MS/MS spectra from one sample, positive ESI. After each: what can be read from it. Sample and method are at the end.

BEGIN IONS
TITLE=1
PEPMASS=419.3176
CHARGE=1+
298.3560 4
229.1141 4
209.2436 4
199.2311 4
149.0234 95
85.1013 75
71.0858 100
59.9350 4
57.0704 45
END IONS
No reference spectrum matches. Ranked ion formulas (unconfirmed): C23H47O4S+, score 0.08. Small ions: 85.1013 C6H13+, 71.0858 C5H11+, 57.0704 C4H9+. RT = 559 s

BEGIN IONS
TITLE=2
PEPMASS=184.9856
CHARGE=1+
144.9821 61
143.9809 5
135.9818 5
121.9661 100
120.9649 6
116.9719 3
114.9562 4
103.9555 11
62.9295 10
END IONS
Reads as inorganic or metal-containing ion. RT = 560 s

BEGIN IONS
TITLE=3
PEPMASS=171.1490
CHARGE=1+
171.1492 100 C9H19N2O+ precursor
148.9777 4
130.0611 7
93.0575 5
92.0493 7 C6H6N+ (loss of C3H13NO)
89.0710 91 C3H9N2O+ (loss of C6H10)
83.0856 19 C6H11+ (loss of C3H8N2O)
72.0447 60 C3H6NO+ (loss of C6H13N)
55.0547 5 C4H7+
END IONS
[M+H]+ of C9H18N2O; best candidate, uncertain: 3-Cyclohexyl-1,1-dimethylurea, CN(C)C(=O)NC1CCCCC1. RT = 561 s.
Candidates for C9H18N2O [M+H]+, with the chance of each: 3-Cyclohexyl-1,1-dimethylurea, CN(C)C(=O)NC1CCCCC1 (58%) | not listed (42%)

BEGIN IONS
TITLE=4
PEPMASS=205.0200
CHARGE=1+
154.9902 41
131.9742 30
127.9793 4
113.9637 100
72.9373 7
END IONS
Reads as inorganic or metal-containing ion. RT = 562 s

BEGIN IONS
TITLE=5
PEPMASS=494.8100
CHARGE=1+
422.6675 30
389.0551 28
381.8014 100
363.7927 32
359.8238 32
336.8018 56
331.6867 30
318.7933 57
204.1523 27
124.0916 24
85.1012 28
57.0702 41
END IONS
Reads as inorganic or metal-containing ion. RT = 563 s

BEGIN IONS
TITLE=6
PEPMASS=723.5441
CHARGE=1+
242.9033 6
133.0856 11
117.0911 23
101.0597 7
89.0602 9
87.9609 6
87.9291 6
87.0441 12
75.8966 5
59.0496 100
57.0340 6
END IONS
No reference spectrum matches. Formula: undetermined. Small ions: 117.0911 C6H13O2+, 101.0597 C5H9O2+, 89.0602 C4H9O2+, 87.0441 C4H7O2+, 59.0496 C3H7O+, 57.0340 C3H5O+. RT = 565 s

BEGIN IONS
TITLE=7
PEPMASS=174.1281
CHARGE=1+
174.1277 100 C12H16N+ precursor
159.1040 4 C11H13N+•
158.0957 1 C11H12N+ (loss of CH4)
158.0712 1
151.9399 10
150.9756 1
148.0868 1
146.0959 1 C10H12N+ (loss of C2H4)
145.0885 3 C10H11N+•
144.0810 2 C10H10N+ (loss of C2H6)
134.0714 4
133.9295 7
133.0758 3
132.0808 21 C9H10N+ (loss of C3H6)
130.0320 2
118.0654 4 C8H8N+ (loss of C4H8)
116.9714 1
106.0654 1 C7H8N+ (loss of C5H8)
92.9042 1
88.0215 1
59.0496 2
57.0702 1
END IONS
[M+H]+ of C12H15N; best candidate, uncertain: 2,2,4-Trimethyl-1,2-dihydroquinoline, CC1=CC(C)(C)Nc2ccccc21. RT = 565 s.
Candidates for C12H15N [M+H]+, with the chance of each: 2,2,4-Trimethyl-1,2-dihydroquinoline, CC1=CC(C)(C)Nc2ccccc21 (62%) | not listed (38%)

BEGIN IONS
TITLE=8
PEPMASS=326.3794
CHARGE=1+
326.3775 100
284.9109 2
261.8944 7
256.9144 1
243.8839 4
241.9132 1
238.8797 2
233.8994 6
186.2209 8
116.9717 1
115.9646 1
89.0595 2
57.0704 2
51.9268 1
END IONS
[M]+ of C22H48N; probably Didecyl-dimethylammonium, CCCCCCCCCC[N+](C)(C)CCCCCCCCCC or a near isomer. RT = 566 s

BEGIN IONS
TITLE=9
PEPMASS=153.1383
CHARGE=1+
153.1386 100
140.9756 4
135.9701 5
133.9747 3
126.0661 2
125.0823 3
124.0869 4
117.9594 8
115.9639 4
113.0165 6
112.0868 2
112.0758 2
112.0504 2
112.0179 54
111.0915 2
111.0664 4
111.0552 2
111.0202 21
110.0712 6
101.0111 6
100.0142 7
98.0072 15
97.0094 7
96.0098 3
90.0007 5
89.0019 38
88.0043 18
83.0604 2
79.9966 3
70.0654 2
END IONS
Ion formula probably C9H17N2+. This ion alone may not settle the call. Some main peaks are unassigned, so the spectrum may be mixed. RT = 566 s

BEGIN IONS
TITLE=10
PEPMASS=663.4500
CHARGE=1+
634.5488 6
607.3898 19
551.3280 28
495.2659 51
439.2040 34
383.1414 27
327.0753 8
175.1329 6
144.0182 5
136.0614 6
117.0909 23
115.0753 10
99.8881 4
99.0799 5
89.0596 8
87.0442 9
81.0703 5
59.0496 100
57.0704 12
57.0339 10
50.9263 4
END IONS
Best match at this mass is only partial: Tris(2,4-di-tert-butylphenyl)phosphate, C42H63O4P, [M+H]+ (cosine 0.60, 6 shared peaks). Formula: undetermined. Small ions: 117.0909 C6H13O2+, 115.0753 C6H11O2+, 89.0596 C4H9O2+, 87.0442 C4H7O2+, 59.0496 C3H7O+, 57.0704 C4H9+, 57.0339 C3H5O+. RT = 568 s

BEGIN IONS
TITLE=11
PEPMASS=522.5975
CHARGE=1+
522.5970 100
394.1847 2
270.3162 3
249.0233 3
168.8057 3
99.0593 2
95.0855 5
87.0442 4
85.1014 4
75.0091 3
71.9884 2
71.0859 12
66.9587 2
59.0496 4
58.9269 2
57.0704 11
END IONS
Likely formula C36H75N ([M+H]+, ion C36H76N+). RT = 569 s

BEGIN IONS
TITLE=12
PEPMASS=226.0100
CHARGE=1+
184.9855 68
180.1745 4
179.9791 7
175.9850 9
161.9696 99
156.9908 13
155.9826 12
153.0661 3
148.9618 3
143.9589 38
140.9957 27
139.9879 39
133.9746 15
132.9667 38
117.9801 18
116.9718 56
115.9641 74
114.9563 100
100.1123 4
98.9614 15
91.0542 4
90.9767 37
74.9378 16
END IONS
Reads as inorganic or metal-containing ion. RT = 570 s

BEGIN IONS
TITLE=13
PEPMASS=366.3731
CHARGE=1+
366.3733 96 C24H48NO+ precursor
349.3470 34 C24H45O+ (loss of NH3)
331.3365 26 C24H43+ (loss of H2O + NH3)
184.1700 6 C11H22NO+
177.1635 8 C13H21+
163.1484 7 C12H19+
156.1385 8 C9H18NO+
149.1326 25 C11H17+
142.1226 8 C8H16NO+
139.1116 16 C9H15O+
137.1322 9 C10H17+
135.1167 38 C10H15+
128.1070 20 C7H14NO+
125.1324 16 C9H17+
125.0960 16 C8H13O+
123.1168 19 C9H15+
121.1011 37 C9H13+
114.0916 34 C6H12NO+
113.0595 18
111.1167 39 C8H15+
111.0798 31 C7H11O+
109.1012 50 C8H13+
107.0855 17 C8H11+
100.0757 27 C5H10NO+
97.1012 98 C7H13+
97.0648 25 C6H9O+
95.0854 70 C7H11+
93.0697 22 C7H9+
85.1013 36 C6H13+
83.0857 100 C6H11+
81.0701 49 C6H9+
71.0858 47 C5H11+
69.0702 95 C5H9+
67.0545 16 C5H7+
57.0704 77 C4H9+
55.0547 32 C4H7+
END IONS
Likely formula C24H47NO ([M+H]+, ion C24H48NO+). Likely class: Fatty Acyls. RT = 571 s

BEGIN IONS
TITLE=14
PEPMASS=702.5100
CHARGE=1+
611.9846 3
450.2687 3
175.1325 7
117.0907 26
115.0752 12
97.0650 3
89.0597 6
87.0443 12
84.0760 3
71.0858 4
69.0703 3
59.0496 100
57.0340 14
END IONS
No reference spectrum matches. Ranked ion formulas (unconfirmed): C45H68NO5+, score 0.36. Small ions: 117.0907 C6H13O2+, 115.0752 C6H11O2+, 89.0597 C4H9O2+, 87.0443 C4H7O2+, 59.0496 C3H7O+, 57.0340 C3H5O+. RT = 575 s

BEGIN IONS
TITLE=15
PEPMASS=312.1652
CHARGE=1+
271.2830 5
239.1494 39 C10H23O6+ (loss of C2H3NO2)
133.0859 36 C6H13O3+
120.1132 5
95.0848 6 C7H11+
89.0597 38 C4H9O2+
73.0287 100 C3H5O2+
57.0701 6 C4H9+
END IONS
Likely formula C12H22O8 ([M+NH4]+, ion C12H26NO8+). RT = 575 s.
Candidates for C12H22O8 [M+NH4]+, with the chance of each: O=COCCOCCOCCOCCOCCOC=O (in silico) (16%) | O=C(O)CCOCCOCCOCCOCCC(=O)O (5%) | not listed (79%)

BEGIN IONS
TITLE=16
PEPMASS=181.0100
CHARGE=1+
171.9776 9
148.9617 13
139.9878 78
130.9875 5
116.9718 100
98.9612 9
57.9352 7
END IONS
Reads as inorganic or metal-containing ion. RT = 576 s

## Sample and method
Species: Mus musculus
MS platform: Q Exactive
Sample: health: healthy; strain: C57BL/6N; method: C18 reverse phase, positive mode, Q Exactive; extract: methanol-water (4:1); treatment: control (no sleep deprivation); material: serum
Project: ONR Primary - plasma
Keywords: sleep, GNPS, plasma, metabolomics
